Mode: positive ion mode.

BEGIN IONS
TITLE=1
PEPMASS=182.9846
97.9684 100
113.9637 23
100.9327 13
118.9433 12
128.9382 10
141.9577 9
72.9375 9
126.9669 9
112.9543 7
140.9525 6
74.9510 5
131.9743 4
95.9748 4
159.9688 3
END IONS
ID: Likely inorganic or metal-containing ion. Elutes at 12.4 min.

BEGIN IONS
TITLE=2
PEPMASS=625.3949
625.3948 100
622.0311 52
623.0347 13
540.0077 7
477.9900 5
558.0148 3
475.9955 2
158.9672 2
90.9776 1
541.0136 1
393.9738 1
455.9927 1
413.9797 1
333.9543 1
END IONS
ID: Ion formula probably C32H58NaO10+. This ion alone may not settle the call. Elutes at 11.9 min.

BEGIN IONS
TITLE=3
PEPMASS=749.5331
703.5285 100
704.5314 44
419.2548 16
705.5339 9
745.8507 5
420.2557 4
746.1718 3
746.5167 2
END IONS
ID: Mass differences fit CH2O2 to 703.5285. Tentative formulas, best first: C42H73N2O9+ (score 0.33, explains 79%). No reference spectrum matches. Elutes at 11.4 min.

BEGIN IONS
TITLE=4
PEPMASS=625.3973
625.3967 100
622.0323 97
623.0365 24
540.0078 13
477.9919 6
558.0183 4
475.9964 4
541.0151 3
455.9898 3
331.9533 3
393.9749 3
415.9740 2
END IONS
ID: Ion formula probably C32H58NaO10+. This ion alone may not settle the call. Some main peaks are unassigned, so the spectrum may be mixed. Elutes at 10.8 min.

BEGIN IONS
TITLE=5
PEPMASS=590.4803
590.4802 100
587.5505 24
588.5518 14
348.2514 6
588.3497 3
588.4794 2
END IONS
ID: Ion formula probably C34H65NNaO5+. This scan alone may not settle the call. Elutes at 10.4 min.

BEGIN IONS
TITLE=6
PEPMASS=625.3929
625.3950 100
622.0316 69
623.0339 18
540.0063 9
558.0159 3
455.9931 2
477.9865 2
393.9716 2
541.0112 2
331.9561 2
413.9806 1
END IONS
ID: Ion formula probably C32H58NaO10+. This ion alone may not settle the call. Elutes at 11.8 min.

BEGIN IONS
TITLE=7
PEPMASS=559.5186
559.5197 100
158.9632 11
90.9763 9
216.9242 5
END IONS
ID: Likely inorganic or metal-containing ion. This scan alone may not settle the call. Elutes at 11.9 min.

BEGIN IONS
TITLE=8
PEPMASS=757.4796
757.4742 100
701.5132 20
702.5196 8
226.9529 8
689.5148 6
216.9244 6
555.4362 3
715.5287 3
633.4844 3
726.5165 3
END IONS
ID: Ion formula probably C39H70N2O10P+. This scan alone may not settle the call. Elutes at 11.1 min.

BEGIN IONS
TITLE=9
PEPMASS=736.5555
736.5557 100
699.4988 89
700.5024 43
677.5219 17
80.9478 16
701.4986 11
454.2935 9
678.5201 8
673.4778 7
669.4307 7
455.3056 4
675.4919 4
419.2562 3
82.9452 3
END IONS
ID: Ion formula probably C44H75NNaO6+. This scan alone may not settle the call. Elutes at 10.3 min.

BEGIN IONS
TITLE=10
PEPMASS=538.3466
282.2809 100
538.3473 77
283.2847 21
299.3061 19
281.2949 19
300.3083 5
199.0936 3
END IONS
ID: No confident formula. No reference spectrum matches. Elutes at 11.4 min.

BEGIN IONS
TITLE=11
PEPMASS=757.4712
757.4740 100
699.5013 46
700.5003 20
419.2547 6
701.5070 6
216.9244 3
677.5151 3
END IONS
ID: Ion formula C38H70NaO13+; adduct and structure open. This ion alone may not settle the call. Elutes at 10.4 min.

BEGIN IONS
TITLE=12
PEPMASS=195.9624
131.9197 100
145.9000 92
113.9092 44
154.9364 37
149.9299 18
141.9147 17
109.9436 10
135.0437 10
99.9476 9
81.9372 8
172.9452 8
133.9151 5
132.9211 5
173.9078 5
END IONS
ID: Likely inorganic or metal-containing ion. Elutes at 12.3 min.

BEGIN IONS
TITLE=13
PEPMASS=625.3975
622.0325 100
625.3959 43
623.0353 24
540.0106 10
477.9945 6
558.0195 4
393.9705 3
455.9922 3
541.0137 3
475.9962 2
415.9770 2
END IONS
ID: Ion formula probably C32H58NaO10+. This ion alone may not settle the call. Some main peaks are unassigned, so the spectrum may be mixed. Elutes at 10.3 min.

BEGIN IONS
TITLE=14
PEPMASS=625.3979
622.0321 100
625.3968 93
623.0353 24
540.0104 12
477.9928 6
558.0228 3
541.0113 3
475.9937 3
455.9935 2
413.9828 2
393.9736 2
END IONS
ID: Ion formula probably C32H58NaO10+. This ion alone may not settle the call. Some main peaks are unassigned, so the spectrum may be mixed. Elutes at 10.8 min.

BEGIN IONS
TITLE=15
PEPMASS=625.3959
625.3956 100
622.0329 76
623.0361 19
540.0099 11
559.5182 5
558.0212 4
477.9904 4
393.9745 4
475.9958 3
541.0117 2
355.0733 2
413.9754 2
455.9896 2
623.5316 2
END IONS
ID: Ion formula probably C32H58NaO10+. This ion alone may not settle the call. Some main peaks are unassigned, so the spectrum may be mixed. Elutes at 11.3 min.

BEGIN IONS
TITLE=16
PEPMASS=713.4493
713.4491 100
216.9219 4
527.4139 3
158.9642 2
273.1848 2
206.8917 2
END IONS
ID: Ion formula probably C36H66NaO12+. This ion alone may not settle the call. Elutes at 10.6 min.

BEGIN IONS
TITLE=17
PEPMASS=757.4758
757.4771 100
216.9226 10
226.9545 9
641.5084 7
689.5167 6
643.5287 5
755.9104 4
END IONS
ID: Ion formula probably C39H70N2O10P+. This scan alone may not settle the call. Elutes at 11.2 min.

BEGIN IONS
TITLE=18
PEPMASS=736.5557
736.5541 100 C44H75NNaO6+ (precursor)
419.2568 16 C26H36NaO3+
699.4990 15
701.5165 9
702.5164 6
80.9482 5
700.5083 5
679.5305 4
420.2602 4
669.4291 3
677.5138 3
703.5300 3
678.5109 3
216.9250 2
END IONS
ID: Ion formula probably C44H75NNaO6+. This scan alone may not settle the call. Elutes at 10.4 min.
Candidates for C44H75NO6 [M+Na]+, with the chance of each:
  0.12 CCCCCCCCC=CCCCCCCCC(=O)OC1CCC2(C)C(CCC3C2CC(O)C2(C)C(C(C)CCC(=O)NCC(=O)O)CCC32)C1 (in silico)
  0.88 not listed

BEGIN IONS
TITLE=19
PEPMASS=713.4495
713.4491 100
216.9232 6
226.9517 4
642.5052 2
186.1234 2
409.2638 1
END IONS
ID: Ion formula probably C36H66NaO12+. This ion alone may not settle the call. Elutes at 11.1 min.

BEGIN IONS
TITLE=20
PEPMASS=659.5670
359.2963 100 C24H39O2+
265.2539 66 C18H33O+
135.1183 45 C10H15+
247.2437 36 C18H31+
149.1324 32 C11H17+
163.1496 31
283.2650 29 C18H35O2+
341.2853 29 C24H37O+
195.1402 28
249.1881 25
323.2714 25 C24H35+
360.3008 25
191.1801 24 C14H23+
209.1549 18 C13H21O2+
END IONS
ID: Likely formula C42H74O5 ([M+H]+, ion C42H75O5+). Elutes at 10.4 min.

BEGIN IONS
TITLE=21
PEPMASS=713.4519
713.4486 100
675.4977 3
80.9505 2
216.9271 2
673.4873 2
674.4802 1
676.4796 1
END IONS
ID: Ion formula probably C36H66NaO12+. This ion alone may not settle the call. Elutes at 10.6 min.

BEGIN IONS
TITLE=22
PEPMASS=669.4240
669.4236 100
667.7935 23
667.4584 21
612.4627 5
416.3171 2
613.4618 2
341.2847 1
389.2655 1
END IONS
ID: Ion formula probably C34H62NaO11+. This ion alone may not settle the call. Elutes at 10.4 min.

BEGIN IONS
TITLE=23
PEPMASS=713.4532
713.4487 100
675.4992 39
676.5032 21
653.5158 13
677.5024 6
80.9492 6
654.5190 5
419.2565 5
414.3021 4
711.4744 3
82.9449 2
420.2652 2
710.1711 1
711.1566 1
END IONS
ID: Ion formula probably C36H66NaO12+. This ion alone may not settle the call. Elutes at 10.8 min.

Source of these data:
Sample origin: Homo sapiens
Instrument: maXis
Preparation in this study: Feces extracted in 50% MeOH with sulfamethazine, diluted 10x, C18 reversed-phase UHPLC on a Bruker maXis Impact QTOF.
Method: C18 RP-UHPLC, Bruker maXis Impact
Material: feces
Treatment: with buffer
Clinical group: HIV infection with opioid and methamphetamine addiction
Extract: 50% methanol
Project: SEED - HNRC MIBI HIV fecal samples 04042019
